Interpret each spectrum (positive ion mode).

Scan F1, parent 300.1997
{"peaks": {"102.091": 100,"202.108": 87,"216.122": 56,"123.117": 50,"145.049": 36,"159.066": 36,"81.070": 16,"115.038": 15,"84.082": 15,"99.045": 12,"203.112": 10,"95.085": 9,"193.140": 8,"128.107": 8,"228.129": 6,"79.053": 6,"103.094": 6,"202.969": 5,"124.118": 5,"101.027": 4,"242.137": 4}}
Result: Likely magnesium adduct ion: MgC12H31NO4Na+. RT 177 s.

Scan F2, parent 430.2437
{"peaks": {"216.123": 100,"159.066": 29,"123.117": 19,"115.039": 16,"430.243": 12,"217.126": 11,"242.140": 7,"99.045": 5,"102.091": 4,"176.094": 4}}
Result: [M+H]+ of C21H35NO8, probably COC(=O)CCC(=O)OCCN1C(C)(C)CC(OC(=O)CCC(=O)OC)CC1(C)C. RT 211 s.
Peak formulas, by exact mass: 430.243 = precursor; 242.140 = C12H20NO4+; 216.123 = C10H18NO4+; 159.066 = C7H11O4+ (piece *CCOC(=O)CCC(=O)OC); 123.117 = C9H15+; 115.039 = C5H7O3+ (piece *C(=O)CCC(=O)OC); 102.091 = C5H12NO+; 99.045 = C5H7O2+
Structure candidates for C21H35NO8 [M+H]+, most likely first: COC(=O)CCC(=O)OCCN1C(C)(C)CC(OC(=O)CCC(=O)OC)CC1(C)C (0.78); other (0.22)

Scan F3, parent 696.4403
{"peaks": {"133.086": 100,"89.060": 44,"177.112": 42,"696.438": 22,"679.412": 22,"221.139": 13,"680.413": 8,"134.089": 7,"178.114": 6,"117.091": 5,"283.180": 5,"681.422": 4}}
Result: [M+NH4]+ of C30H62O16, probably HO-PEG15-OH, OCCOCCOCCOCCOCCOCCOCCOCCOCCOCCOCCOCCOCCOCCOCCO. RT 220 s.
Peak formulas, by exact mass: 696.438 = precursor; 679.412 = C30H63O16+ (loss of NH3); 221.139 = C10H21O5+ (piece *CCOCCOCCOCCOCCO); 177.112 = C8H17O4+ (piece *CCOCCOCCOCCO); 133.086 = C6H13O3+ (piece *CCOCCOCCO); 117.091 = C6H13O2+; 89.060 = C4H9O2+ (piece *CCOCCO)
Structure candidates for C30H62O16 [M+NH4]+, most likely first: HO-PEG15-OH, OCCOCCOCCOCCOCCOCCOCCOCCOCCOCCOCCOCCOCCOCCOCCO (0.75); other (0.25)

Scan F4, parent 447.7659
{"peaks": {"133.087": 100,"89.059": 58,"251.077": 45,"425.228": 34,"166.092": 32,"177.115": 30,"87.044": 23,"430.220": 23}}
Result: Low-mass fragments fit 133.087 C6H13O3+, 89.059 C4H9O2+, 87.044 C4H7O2+. RT 235 s.

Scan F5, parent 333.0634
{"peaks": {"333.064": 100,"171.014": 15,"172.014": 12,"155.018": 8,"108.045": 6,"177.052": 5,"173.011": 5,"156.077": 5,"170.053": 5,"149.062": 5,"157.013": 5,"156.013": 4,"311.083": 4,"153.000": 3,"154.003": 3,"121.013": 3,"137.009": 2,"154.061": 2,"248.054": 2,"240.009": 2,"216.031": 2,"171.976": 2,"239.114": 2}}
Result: [M+Na]+ of C12H14N4O4S, probably Sulfadimethoxine, COc1cc(NS(=O)(=O)c2ccc(N)cc2)nc(OC)n1. Another ion of the same compound would help confirm this. RT 241 s.
Peak formulas, by exact mass: 333.064 = precursor; 248.054 = C10H8N4O4+•; 177.052 = C8H10NaO3+; 170.053 = C4H9N3NaO3+; 156.077 = C6H10N3O2+ (piece *Nc1cc(OC)nc(OC)n1); 154.061 = C6H8N3O2+ (piece *Nc1cc(OC)nc(OC)n1); 153.000 = C7H5O2S+; 137.009 = C4HN4O2+; 108.045 = C6H6NO+

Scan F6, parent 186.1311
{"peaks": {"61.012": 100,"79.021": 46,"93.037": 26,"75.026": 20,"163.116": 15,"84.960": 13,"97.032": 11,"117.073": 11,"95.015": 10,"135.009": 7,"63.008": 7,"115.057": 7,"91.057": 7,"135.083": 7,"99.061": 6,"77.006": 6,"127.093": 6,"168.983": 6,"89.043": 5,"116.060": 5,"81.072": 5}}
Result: Tentative composition C10H20NS+. RT 273 s.
Peak formulas, by exact mass: 117.073 = C6H13S+ (loss of C4H7N); 115.057 = C6H11S+ (loss of C4H9N); 91.057 = C4H11S+ (loss of C6H9N); 75.026 = C3H7S+; 61.012 = C2H5S+

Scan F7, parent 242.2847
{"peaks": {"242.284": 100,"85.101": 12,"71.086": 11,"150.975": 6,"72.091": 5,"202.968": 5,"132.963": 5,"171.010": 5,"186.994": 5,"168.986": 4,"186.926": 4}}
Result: Ion formula C16H36N+; adduct and structure open. RT 405 s.

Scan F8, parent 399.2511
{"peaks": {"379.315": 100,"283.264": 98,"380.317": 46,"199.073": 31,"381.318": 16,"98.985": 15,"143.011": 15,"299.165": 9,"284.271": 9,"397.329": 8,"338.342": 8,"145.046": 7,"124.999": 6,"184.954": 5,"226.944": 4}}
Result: Ion formula C18H40O7P+; adduct and structure open. Much of the strong signal is not assigned to this ion. RT 416 s.

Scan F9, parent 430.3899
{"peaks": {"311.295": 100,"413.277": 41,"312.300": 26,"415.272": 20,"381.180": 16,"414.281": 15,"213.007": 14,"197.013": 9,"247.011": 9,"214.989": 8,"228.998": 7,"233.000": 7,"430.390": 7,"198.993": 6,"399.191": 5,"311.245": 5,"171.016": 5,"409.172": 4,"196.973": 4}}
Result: Tentative composition C25H52NO4+. RT 457 s.

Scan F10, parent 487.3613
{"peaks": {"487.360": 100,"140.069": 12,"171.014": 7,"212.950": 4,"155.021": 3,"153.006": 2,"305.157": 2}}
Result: Ion formula C25H52NaO7+; adduct and structure open. Another ion of the same compound would help confirm this. RT 467 s.

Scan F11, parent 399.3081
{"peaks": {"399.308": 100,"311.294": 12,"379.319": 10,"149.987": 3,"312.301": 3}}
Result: Tentative composition C21H44NaO5+. Another ion of the same compound would help confirm this. RT 468 s.

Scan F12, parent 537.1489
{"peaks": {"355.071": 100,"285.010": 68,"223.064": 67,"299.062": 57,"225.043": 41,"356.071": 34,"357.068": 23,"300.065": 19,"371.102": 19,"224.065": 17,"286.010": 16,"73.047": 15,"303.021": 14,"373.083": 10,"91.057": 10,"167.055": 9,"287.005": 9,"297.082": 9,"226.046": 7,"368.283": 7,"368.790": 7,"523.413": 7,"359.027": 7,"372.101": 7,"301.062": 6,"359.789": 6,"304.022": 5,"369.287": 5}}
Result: Likely siloxane background ion. RT 515 s.

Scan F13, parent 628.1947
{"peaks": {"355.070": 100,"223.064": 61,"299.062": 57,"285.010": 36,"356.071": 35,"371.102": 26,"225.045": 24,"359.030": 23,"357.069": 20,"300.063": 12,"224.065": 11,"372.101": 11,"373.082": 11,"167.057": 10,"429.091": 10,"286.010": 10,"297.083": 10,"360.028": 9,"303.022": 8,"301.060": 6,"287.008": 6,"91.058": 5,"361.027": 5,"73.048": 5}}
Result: Likely siloxane background ion. RT 547 s.

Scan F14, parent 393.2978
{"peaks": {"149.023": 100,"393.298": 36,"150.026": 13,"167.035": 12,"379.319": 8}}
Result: Ion C22H42NaO4+, likely [M+Na]+ of C22H42O4; structure open. RT 561 s.

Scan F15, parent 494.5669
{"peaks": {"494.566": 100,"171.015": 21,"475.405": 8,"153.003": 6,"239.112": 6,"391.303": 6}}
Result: Tentative composition C34H72N+. RT 565 s.

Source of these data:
Acquired on: maXis
Method: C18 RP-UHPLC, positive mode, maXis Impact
Run type: blank
Dataset: FOOD Project - Plate 1
Repository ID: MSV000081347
